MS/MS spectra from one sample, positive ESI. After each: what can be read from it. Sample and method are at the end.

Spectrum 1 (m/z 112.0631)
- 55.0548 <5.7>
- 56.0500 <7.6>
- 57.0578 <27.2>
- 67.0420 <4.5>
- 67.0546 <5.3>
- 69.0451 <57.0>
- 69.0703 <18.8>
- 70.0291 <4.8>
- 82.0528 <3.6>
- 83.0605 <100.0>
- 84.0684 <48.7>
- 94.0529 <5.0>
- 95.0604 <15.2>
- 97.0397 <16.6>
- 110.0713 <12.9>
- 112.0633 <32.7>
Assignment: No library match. No confident formula. Mass differences fit CO to 84.0684. By mass alone: 97.0397 C4H5N2O+, 95.0604 C5H7N2+, 83.0605 C4H7N2+, 69.0451 C3H5N2+, 67.0546 C5H7+, 56.0500 C3H6N+, 55.0548 C4H7+. tR 0.3 min.

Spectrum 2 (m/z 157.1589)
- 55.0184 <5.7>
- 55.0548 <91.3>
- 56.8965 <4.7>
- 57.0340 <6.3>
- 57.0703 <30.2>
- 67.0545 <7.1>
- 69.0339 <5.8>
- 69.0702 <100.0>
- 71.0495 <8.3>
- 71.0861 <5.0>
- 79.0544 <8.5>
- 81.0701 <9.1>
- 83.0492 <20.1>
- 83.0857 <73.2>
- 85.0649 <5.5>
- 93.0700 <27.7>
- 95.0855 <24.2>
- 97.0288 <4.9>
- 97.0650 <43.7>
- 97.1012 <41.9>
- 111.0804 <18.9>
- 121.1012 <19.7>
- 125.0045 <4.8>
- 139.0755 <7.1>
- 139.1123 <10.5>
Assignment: C10H21O+; most likely C10H20O as [M+H]+. No structure assigned. tR 0.1 min.
Fragment ions: 97.1012 C7H13+ (C3H8O lost); 95.0855 C7H11+ (C3H10O lost); 85.0649 C5H9O+ (C5H12 lost); 83.0857 C6H11+ (C4H10O lost); 81.0701 C6H9+ (C4H12O lost); 71.0861 C5H11+ (C5H10O lost); 71.0495 C4H7O+ (C6H14 lost); 69.0702 C5H9+ (C5H12O lost); 67.0545 C5H7+ (C5H14O lost); 57.0703 C4H9+ (C6H12O lost); 57.0340 C3H5O+ (C7H16 lost); 55.0548 C4H7+ (C6H14O lost)

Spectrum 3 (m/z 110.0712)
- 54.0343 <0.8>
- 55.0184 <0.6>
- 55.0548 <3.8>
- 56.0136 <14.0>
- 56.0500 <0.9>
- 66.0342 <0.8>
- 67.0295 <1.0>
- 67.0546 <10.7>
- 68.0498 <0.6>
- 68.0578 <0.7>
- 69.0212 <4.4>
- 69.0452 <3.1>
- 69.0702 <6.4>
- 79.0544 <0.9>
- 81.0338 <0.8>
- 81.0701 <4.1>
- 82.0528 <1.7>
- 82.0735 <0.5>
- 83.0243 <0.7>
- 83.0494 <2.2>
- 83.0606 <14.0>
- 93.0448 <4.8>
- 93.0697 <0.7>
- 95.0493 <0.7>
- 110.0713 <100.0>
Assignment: C5H8N3+; most likely C5H7N3 as [M+H]+. No structure assigned. tR 0.5 min.

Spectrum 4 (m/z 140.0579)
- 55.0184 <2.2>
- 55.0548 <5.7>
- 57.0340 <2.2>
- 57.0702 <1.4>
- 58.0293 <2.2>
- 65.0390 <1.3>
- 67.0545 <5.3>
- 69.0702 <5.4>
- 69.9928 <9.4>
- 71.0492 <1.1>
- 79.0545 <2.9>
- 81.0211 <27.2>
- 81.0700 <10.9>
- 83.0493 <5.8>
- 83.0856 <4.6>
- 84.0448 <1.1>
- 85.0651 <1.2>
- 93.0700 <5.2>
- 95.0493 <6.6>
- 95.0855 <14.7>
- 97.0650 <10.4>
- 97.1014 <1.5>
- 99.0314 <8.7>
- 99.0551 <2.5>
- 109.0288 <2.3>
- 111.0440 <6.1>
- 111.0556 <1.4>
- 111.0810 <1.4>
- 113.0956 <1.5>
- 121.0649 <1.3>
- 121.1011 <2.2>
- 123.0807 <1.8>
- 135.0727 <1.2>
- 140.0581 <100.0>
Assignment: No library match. No confident formula. By mass alone: 111.0556 C5H7N2O+, 109.0288 C6H5O2+, 99.0551 C4H7N2O+, 95.0493 C6H7O+, 83.0493 C5H7O+, 67.0545 C5H7+. tR 0.4 min.

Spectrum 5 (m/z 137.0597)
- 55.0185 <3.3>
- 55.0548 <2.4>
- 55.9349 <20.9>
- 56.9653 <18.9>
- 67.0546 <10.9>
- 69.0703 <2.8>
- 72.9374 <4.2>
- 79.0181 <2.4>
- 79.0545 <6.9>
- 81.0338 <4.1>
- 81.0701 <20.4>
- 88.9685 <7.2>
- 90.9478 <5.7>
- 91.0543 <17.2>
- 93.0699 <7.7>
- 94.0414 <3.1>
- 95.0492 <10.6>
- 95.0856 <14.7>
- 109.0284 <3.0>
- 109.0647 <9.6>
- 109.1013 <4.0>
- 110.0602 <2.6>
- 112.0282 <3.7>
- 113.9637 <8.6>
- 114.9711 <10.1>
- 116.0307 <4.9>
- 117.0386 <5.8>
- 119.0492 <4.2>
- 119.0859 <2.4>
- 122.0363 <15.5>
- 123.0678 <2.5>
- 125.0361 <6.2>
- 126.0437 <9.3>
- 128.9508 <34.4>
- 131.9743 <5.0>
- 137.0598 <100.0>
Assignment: Ion formula probably C8H9O2+. tR 0.5 min.

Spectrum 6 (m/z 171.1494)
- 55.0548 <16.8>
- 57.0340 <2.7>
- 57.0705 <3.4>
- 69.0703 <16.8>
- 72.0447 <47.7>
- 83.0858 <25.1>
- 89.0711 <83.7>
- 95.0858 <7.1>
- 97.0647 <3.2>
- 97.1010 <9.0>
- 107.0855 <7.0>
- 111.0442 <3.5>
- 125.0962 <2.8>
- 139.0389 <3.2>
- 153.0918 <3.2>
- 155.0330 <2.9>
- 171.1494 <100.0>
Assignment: C9H19N2O+; most likely C9H18N2O as [M+H]+. No structure assigned. tR 0.0 min.
Fragment ions: 171.1494 precursor; 107.0855 C8H11+ (CH8N2O lost); 97.1010 C7H13+ (C2H6N2O lost); 95.0858 C7H11+ (C2H8N2O lost); 89.0711 C3H9N2O+ (C6H10 lost); 83.0858 C6H11+ (C3H8N2O lost); 72.0447 C3H6NO+ (C6H13N lost); 69.0703 C5H9+ (C4H10N2O lost); 57.0705 C4H9+ (C5H10N2O lost); 55.0548 C4H7+ (C5H12N2O lost)
Chance of each structure for C9H18N2O [M+H]+: 0.31 3-Cyclohexyl-1,1-dimethylurea, CN(C)C(=O)NC1CCCCC1; 0.69 not listed

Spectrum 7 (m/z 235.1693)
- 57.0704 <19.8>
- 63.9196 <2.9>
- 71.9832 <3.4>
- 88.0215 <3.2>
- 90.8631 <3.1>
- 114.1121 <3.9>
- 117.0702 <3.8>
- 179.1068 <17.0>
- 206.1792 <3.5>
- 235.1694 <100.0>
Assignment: Tentatively 3,5-Ditert-butyl-4-hydroxybenzaldehyde, CC(C)(C)c1cc(C=O)cc(C(C)(C)C)c1O (C15H22O2, [M+H]+). tR 0.3 min.
Fragment ions: 235.1694 precursor; 179.1068 C11H15O2+ (C4H8 lost); 117.0702 C9H9+ (C6H14O2 lost); 57.0704 C4H9+ (C11H14O2 lost)
Chance of each structure for C15H22O2 [M+H]+: 0.61 3,5-Ditert-butyl-4-hydroxybenzaldehyde, CC(C)(C)c1cc(C=O)cc(C(C)(C)C)c1O; 0.11 3,5-Di-tert-butylsalicylaldehyde, CC(C)(C)c1cc(C=O)c(O)c(C(C)(C)C)c1; 0.28 not listed

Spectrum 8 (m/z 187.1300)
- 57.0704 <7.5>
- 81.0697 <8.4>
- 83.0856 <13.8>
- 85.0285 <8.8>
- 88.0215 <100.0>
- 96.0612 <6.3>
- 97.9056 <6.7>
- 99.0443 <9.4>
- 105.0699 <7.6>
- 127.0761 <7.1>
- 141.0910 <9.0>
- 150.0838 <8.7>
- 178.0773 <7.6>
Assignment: Likely inorganic or metal-containing ion. A better scan would help confirm this. tR 0.4 min.

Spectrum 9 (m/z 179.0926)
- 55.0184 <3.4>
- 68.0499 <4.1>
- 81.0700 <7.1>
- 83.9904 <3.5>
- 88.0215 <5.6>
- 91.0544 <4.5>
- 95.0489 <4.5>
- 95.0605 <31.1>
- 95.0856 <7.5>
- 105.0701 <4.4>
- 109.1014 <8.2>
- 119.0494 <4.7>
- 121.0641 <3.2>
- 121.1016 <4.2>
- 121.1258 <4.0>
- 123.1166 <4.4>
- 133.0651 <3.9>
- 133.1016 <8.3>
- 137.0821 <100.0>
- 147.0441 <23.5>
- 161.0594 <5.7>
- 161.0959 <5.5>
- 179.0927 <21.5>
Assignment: C8H11N4O+; most likely C8H10N4O as [M+H]+. No structure assigned. A better scan would help confirm this. tR 0.3 min.
Fragment ions: 179.0927 precursor; 137.0821 C6H9N4+ (C2H2O lost); 95.0605 C5H7N2+ (C3H4N2O lost); 95.0489 C6H7O+ (C2H4N4 lost); 81.0700 C6H9+ (C2H2N4O lost); 68.0499 C4H6N+ (C4H5N3O lost)

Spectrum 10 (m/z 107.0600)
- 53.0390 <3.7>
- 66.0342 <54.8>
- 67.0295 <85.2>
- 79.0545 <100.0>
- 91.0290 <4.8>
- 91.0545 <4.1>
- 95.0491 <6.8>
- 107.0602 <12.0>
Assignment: The ion is C6H7N2+. tR 0.5 min.
Fragment ions: 107.0602 precursor; 91.0290 C5H3N2+ (CH4 lost); 67.0295 C3H3N2+ (C3H4 lost); 66.0342 C4H4N+ (C2H3N lost)

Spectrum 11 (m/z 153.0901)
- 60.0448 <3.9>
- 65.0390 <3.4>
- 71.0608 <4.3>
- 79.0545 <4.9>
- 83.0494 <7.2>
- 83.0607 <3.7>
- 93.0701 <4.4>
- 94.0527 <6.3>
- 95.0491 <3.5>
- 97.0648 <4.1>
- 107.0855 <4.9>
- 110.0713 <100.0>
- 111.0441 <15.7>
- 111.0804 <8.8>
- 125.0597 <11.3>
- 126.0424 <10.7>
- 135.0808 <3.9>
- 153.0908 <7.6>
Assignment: C9H13O2+; most likely C9H12O2 as [M+H]+. No structure assigned. tR 0.1 min.

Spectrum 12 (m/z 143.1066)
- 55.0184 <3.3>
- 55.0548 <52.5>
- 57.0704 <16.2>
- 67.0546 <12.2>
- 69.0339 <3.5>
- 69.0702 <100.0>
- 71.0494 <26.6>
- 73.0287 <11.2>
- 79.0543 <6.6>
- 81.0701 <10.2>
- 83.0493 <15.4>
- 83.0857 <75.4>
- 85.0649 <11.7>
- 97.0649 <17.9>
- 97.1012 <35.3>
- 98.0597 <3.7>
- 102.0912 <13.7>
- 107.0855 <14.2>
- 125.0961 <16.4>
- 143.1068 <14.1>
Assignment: C8H15O2+; most likely C8H14O2 as [M+H]+. No structure assigned. tR 0.1 min.
Fragment ions: 143.1068 precursor; 107.0855 C8H11+ (2 H2O lost); 97.1012 C7H13+ (CH2O2 lost); 97.0649 C6H9O+ (C2H6O lost); 85.0649 C5H9O+ (C3H6O lost); 83.0857 C6H11+ (C2H4O2 lost); 83.0493 C5H7O+ (C3H8O lost); 81.0701 C6H9+ (C2H6O2 lost); 79.0543 C6H7+ (C2H8O2 lost); 73.0287 C3H5O2+ (C5H10 lost); 71.0494 C4H7O+ (C4H8O lost); 69.0702 C5H9+ (C3H6O2 lost); 67.0546 C5H7+ (C3H8O2 lost); 57.0704 C4H9+ (C4H6O2 lost); 55.0548 C4H7+ (C4H8O2 lost)
Chance of each structure for C8H14O2 [M+H]+: 0.10 CCCC1CCCC(=O)O1; 0.90 not listed

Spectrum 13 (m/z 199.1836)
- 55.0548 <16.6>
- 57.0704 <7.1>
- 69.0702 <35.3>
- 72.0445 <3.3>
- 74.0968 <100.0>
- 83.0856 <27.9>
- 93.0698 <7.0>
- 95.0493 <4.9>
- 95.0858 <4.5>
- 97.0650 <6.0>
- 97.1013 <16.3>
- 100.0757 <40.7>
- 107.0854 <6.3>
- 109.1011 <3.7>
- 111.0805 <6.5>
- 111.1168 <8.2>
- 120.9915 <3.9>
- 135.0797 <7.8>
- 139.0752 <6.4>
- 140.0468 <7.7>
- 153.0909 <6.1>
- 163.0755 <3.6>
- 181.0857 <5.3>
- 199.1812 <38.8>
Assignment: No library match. No confident formula. tR 0.5 min.

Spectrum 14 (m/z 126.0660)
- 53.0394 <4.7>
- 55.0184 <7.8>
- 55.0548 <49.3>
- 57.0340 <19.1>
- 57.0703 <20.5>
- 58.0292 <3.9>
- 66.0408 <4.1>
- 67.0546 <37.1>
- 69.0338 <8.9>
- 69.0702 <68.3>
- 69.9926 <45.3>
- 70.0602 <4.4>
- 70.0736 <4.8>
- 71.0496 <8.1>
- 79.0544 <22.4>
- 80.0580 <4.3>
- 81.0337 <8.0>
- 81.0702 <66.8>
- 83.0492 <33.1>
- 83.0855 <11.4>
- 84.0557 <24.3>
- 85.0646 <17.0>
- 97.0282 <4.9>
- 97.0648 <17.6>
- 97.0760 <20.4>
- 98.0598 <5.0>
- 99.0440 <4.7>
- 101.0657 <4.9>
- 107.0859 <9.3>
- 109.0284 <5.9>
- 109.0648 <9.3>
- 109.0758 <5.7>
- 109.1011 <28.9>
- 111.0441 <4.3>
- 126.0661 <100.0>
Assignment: The ion is C5H8N3O+. A better scan would help confirm this. tR 0.1 min.

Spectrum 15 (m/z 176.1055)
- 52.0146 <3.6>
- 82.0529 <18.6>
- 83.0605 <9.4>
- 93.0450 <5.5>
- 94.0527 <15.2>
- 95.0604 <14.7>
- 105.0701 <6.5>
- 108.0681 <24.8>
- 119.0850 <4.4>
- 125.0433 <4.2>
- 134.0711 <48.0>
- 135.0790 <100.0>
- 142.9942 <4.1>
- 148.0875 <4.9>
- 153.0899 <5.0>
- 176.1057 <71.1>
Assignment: Ion formula probably C9H15NNaO+. Another ion of the same compound would help confirm this. tR 0.5 min.
Fragment ions: 176.1057 precursor; 119.0850 C9H11+ (H4NNaO lost); 105.0701 C8H9+ (CH6NNaO lost)

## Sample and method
Source: Homo sapiens
MS platform: Q Exactive
Preparation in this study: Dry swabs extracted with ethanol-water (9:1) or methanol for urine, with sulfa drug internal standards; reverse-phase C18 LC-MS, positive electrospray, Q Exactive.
Method: C18 positive ESI, Q Exactive
Extract: ethanol-water (9:1)
Material: oral cavity
Clinical group: healthy
Data set: Amerindians UrbanizationGradient
